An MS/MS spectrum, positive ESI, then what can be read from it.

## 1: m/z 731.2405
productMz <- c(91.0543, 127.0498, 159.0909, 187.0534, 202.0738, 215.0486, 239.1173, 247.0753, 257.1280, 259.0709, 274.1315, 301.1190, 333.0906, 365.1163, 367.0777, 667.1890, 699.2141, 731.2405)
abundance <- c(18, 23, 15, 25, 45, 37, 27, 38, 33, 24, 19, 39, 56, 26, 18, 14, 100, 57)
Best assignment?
Neutral losses: CH4O to 699.2141. Low-mass fragments fit 159.0909 C10H11N2+, 127.0498 C5H7N2O2+, 91.0543 C7H7+. Retention time: 8.6 min.

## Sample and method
Organism or sample type: Mus musculus
MS platform: impact II
Preparation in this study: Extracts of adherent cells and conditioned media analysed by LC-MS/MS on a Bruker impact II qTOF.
Run details: treatment: exposed to B. thailandensis; strain: RAW264.7; time: 3 h post exposure; dose: MOI 20; material: conditioned medium
Data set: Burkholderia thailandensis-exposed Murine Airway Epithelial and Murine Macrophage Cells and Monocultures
